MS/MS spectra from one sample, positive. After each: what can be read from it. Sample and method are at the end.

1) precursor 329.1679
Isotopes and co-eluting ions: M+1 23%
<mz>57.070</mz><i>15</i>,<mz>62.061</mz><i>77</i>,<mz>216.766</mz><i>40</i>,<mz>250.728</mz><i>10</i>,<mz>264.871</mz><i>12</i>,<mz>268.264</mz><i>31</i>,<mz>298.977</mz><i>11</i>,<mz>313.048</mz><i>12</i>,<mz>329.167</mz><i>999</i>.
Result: Low-mass fragments fit 62.061 C2H8NO+, 57.070 C4H9+. Retention 5.8 min.

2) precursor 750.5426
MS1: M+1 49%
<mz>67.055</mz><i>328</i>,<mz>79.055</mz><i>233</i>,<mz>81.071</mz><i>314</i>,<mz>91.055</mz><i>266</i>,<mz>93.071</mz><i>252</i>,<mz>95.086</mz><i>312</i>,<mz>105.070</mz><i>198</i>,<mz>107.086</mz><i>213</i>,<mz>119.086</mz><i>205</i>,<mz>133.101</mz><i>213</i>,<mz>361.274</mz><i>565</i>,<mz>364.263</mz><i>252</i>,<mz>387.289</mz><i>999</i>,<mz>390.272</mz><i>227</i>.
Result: Main product ions: 361.274 C23H37O3+, 67.055 C5H7+. Composition C43H77NO7P+; not identified further. Retention 10.2 min.

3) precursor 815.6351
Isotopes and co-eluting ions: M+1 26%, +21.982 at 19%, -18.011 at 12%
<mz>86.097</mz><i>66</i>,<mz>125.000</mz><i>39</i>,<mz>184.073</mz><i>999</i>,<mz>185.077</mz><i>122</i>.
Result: Likely the lipid PC 38:2 (C46H88NO8P, [M+H]+). The selected precursor is its M+1 isotope peak. Retention 11.0 min.

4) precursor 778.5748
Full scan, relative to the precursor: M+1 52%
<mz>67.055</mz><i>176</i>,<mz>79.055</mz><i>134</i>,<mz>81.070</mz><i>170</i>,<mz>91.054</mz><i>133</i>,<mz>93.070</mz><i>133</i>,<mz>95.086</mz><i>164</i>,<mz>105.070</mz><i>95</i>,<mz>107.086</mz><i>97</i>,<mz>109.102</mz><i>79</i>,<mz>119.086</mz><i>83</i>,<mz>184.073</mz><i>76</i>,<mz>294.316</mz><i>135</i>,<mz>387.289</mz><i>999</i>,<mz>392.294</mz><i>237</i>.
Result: Composition C45H81NO7P+; not identified further. Likely class: Glycerophospholipids. Retention 10.9 min.

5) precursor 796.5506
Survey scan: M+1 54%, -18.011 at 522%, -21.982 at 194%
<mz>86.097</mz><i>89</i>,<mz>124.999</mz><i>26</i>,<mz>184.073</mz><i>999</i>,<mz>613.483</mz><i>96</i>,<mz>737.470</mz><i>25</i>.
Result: C44H79NO9P+; most likely C44H78NO9P as [M+H]+. No structure assigned. Likely class: Glycerophospholipids. Retention 7.8 min.

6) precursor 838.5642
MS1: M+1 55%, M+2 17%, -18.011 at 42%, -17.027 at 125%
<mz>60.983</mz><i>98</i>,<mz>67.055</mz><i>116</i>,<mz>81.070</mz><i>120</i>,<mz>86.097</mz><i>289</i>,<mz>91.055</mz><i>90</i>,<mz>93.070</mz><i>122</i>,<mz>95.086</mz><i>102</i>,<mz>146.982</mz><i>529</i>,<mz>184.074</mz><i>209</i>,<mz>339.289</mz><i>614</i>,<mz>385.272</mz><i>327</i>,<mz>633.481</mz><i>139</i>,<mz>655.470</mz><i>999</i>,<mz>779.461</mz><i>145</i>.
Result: Low-mass fragments fit 93.070 C7H9+, 86.097 C5H12N+, 81.070 C6H9+. Retention 8.4 min.

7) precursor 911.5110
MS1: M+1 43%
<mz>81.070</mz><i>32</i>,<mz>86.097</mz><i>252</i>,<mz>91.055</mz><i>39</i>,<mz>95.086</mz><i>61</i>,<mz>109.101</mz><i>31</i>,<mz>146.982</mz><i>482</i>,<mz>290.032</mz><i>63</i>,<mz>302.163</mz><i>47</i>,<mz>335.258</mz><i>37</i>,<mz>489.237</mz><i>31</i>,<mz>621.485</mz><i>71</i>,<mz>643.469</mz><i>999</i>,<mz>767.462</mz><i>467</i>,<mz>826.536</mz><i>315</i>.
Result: Low-mass fragments fit 95.086 C7H11+, 86.097 C5H12N+. Retention 8.4 min.

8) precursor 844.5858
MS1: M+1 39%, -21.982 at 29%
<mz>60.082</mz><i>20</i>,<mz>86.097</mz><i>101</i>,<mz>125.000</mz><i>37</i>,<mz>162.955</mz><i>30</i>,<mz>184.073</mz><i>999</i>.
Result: Best ion formula, uncertain: C49H83NO8P+. Likely class: Glycerophospholipids. Retention 9.2 min.

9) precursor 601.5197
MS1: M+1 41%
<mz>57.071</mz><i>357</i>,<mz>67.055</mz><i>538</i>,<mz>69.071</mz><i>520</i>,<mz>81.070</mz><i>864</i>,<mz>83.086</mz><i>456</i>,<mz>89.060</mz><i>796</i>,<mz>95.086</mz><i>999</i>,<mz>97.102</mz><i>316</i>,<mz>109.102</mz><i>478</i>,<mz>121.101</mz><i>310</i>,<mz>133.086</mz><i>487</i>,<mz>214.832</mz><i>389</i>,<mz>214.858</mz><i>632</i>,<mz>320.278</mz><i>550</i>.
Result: Best ion formula, uncertain: C39H69O4+. Retention 5.2 min.

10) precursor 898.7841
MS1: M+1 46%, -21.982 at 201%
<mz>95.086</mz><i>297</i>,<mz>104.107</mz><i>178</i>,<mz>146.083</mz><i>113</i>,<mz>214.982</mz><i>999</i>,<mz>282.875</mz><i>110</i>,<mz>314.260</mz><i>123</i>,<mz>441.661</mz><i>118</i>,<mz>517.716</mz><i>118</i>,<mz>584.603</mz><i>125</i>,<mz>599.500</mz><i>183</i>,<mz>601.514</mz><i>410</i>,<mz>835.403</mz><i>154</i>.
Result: Low-mass fragments fit 104.107 C5H14NO+, 95.086 C7H11+. Retention 4.5 min.

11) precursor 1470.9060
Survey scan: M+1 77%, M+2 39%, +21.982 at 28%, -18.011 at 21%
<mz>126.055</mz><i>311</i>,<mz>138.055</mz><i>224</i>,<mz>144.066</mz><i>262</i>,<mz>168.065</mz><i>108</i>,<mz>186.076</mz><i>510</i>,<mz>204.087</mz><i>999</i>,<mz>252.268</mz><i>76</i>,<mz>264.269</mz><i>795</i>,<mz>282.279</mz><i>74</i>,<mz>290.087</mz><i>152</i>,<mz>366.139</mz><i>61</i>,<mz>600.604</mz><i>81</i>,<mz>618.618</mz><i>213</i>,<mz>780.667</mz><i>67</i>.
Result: Low-mass fragments fit 144.066 C6H10NO3+, 126.055 C6H8NO2+. Retention 11.2 min.

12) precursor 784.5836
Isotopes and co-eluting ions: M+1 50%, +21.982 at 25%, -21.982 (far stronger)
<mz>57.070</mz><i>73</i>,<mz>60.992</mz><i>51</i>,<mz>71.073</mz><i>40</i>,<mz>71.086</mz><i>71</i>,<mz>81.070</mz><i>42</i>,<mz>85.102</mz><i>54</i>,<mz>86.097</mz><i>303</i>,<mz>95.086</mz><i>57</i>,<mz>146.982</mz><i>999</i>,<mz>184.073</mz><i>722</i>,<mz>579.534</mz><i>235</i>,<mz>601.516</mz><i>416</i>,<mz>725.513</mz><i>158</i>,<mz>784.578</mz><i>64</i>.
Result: Precursor loses C3H9N to 725.513. Fragments: 725.513 C39H75NaO8P+, 579.534 C35H72NaO4+, 146.982 C2H5NaO4P+, 86.097 C5H12N+, 71.086 C5H11+, 57.070 C4H9+. Composition C42H84NNaO8P+; not identified further. Likely class: Glycerophospholipids. Retention 11.1 min.

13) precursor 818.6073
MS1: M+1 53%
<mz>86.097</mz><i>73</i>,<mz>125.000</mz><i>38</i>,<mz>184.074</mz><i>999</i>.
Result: Main product ions: 184.074 C5H15NO4P+, 86.097 C5H12N+. C48H85NO7P+; most likely C48H84NO7P as [M+H]+. No structure assigned. Likely class: Glycerophospholipids. Retention 9.9 min.

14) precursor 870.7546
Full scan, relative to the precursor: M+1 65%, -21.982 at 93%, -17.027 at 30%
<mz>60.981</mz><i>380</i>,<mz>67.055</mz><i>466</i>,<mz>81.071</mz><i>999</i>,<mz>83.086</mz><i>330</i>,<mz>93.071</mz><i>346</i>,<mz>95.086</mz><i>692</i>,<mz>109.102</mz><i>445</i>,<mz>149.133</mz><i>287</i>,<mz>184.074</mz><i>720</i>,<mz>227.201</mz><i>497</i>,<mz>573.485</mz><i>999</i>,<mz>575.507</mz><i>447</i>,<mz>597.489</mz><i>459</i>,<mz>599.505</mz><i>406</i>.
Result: Low-mass fragments fit 95.086 C7H11+, 81.071 C6H9+, 67.055 C5H7+. Retention 6.8 min.

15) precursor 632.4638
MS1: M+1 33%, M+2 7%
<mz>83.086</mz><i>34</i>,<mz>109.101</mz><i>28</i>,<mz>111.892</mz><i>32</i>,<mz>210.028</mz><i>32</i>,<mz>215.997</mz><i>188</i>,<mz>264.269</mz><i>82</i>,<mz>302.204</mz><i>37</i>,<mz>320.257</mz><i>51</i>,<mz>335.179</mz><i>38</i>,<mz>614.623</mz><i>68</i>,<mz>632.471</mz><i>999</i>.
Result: Low-mass fragments fit 109.101 C8H13+, 83.086 C6H11+. Retention 5.9 min.

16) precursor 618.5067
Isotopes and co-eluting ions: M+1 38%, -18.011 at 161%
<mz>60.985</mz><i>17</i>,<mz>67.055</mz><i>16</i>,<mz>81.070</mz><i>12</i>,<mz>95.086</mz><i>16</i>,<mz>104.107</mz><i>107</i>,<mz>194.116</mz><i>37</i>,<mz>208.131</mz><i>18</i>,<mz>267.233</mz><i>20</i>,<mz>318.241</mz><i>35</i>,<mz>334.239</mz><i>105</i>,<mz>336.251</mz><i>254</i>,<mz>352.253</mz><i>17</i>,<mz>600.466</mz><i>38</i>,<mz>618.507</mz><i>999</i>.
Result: Low-mass fragments fit 104.107 C5H14NO+, 95.086 C7H11+, 67.055 C5H7+. Retention 8.1 min.

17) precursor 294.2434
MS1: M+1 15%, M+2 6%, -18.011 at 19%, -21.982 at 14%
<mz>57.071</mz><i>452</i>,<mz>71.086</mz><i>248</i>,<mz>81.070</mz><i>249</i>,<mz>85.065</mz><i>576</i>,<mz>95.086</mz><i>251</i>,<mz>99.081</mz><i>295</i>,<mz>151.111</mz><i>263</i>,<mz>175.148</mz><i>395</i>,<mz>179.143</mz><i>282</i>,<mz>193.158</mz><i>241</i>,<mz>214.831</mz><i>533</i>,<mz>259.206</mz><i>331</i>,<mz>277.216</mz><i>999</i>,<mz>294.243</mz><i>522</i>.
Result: Precursor loses H2O + NH3 to 259.206. Assigned ions: 175.148 C13H19+, 85.065 C5H9O+, 57.071 C4H9+. Best ion formula, uncertain: C18H32NO2+. Retention 5.3 min.

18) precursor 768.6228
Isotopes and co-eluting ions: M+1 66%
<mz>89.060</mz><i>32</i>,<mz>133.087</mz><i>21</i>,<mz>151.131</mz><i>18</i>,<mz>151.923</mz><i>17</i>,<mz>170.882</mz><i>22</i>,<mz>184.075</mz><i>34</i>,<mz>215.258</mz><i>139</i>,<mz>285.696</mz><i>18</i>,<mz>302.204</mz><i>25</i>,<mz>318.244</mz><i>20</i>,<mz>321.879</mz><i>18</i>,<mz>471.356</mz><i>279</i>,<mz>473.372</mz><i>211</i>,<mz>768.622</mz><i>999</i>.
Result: Low-mass fragments fit 133.087 C6H13O3+, 89.060 C4H9O2+. Retention 5.1 min.

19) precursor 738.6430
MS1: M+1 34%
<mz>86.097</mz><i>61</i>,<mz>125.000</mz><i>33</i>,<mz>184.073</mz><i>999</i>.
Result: Low-mass fragments fit 86.097 C5H12N+. Formula candidates: C45H88NO4S+ (score 0.53, explains 89%). Retention 9.7 min.

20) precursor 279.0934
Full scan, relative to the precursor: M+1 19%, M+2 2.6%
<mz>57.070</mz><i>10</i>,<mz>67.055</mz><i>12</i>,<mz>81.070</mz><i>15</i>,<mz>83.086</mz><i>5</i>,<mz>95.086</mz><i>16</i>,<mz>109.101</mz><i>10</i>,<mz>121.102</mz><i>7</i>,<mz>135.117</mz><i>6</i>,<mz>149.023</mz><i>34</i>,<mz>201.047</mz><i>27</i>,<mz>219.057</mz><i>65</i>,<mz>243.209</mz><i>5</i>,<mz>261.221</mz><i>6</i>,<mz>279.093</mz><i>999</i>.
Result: Precursor loses C6H6 to 201.047. Best ion formula, uncertain: C18H16OP+. Retention 6.2 min.

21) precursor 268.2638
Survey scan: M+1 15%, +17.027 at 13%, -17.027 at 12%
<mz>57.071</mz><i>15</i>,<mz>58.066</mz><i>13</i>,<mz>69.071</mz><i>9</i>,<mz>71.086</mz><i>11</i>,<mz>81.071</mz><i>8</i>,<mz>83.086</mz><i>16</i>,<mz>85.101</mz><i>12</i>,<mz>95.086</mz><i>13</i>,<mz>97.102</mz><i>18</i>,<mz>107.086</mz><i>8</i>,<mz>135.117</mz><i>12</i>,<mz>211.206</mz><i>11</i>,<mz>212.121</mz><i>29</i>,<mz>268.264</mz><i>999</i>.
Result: Fragment formulas: 97.102 C7H13+, 95.086 C7H11+, 85.101 C6H13+, 83.086 C6H11+, 58.066 C3H8N+, 57.071 C4H9+. Composition C17H34NO+; not identified further. Retention 5.2 min.

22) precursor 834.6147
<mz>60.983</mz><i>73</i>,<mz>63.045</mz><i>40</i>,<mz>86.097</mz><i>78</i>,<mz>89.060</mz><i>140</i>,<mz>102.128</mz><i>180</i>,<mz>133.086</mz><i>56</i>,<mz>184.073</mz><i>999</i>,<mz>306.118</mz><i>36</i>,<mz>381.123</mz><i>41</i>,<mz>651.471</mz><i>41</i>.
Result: Low-mass fragments fit 102.128 C6H16N+, 89.060 C4H9O2+, 86.097 C5H12N+. Retention 7.5 min.

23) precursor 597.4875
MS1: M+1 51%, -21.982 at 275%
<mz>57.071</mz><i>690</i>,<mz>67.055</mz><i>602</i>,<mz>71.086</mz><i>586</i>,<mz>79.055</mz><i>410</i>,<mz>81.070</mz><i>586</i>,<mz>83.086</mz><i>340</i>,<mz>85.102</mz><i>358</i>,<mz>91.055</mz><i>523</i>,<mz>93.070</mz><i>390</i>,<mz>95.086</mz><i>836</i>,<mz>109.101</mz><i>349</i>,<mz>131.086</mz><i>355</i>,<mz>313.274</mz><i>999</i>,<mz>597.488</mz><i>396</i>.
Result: Composition C37H66NaO4+; not identified further. Another ion of the same compound would help confirm this. Retention 9.3 min.

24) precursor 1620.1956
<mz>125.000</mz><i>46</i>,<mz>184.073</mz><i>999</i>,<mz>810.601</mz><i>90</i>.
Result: Likely the lipid PC 38:4 (C46H84NO8P, [2M+H]+). Another ion of the same compound would help confirm this. Retention 10.4 min.

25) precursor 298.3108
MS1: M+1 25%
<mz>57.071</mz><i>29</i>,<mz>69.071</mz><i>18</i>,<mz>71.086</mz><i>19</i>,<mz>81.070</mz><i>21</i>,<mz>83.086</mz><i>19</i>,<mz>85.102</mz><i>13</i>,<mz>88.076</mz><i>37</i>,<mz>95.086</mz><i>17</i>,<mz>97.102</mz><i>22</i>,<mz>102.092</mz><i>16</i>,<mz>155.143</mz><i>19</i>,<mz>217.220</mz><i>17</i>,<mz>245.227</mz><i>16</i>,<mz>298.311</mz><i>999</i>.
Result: [M+H]+ of C19H39NO; a weak lead is nonadecanamide, CCCCCCCCCCCCCCCCCCC(N)=O or something close to it. Retention 6.4 min.
Chance of each structure for C19H39NO [M+H]+: nonadecanamide, CCCCCCCCCCCCCCCCCCC(N)=O (50%); something else (50%)

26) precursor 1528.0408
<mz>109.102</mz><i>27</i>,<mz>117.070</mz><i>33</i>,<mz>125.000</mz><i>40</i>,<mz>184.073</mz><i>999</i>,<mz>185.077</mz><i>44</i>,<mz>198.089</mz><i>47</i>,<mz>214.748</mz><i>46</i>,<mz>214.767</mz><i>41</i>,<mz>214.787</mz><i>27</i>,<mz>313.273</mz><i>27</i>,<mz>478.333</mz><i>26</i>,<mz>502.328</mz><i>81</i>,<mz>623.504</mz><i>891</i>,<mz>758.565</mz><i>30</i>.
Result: Likely the lipid PE 38:6 (C43H74NO8P, [2M+H]+). Another ion of the same compound would help confirm this. Retention 9.8 min.

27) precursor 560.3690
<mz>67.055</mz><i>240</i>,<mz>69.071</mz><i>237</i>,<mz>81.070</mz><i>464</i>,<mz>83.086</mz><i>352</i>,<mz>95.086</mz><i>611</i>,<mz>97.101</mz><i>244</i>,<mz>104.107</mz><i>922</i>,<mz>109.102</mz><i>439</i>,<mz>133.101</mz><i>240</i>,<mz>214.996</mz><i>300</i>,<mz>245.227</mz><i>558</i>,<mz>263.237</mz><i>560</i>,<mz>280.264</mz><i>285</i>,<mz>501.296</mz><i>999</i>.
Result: Precursor loses C3H9N to 501.296. Tentatively the lipid LPC 19:0 (C27H56NO7P, [M+Na]+). Another ion of the same compound would help confirm this. The spectrum may be mixed. Retention 5.5 min.

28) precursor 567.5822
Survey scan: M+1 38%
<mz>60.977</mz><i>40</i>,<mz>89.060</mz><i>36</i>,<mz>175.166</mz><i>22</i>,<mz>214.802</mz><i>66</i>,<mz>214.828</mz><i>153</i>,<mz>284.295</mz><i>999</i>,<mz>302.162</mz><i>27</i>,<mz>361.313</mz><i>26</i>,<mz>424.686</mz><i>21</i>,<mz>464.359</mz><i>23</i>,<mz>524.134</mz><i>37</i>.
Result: Best ion formula, uncertain: C36H75N2O2+. This scan alone may not settle the call. Retention 6.1 min.

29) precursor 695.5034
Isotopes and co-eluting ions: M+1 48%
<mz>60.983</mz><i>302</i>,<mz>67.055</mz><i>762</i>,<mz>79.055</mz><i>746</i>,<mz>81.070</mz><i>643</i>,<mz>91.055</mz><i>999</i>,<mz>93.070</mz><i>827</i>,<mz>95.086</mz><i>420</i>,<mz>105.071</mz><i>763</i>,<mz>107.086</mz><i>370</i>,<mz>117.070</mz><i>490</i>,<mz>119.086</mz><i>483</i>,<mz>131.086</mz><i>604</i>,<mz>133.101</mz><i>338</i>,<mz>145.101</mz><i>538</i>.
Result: Formula candidates: C47H67O4+ (score 0.67, explains 85%). If right, neutral C47H66O4, [M+H]+. Assuming C47H67O4+: fragments: 105.071 C8H9+, 93.070 C7H9+, 91.055 C7H7+, 81.070 C6H9+, 79.055 C6H7+, 67.055 C5H7+. Retention 7.2 min.

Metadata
Organism: Mus musculus
MS platform: Thermo Q Exactive HF-X Orbitrap
Study design: Mice carrying the p53 K316P mutation, which shifts p53 toward the cytoplasm, show higher liver lipid levels. Liver lipidomics compared four wild type and four K316P mutant mice to probe the mechanism.
Material: liver
Genotype: wild type
Method: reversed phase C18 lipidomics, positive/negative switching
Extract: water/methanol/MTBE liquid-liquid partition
Strain: C57BL/6J
Dataset: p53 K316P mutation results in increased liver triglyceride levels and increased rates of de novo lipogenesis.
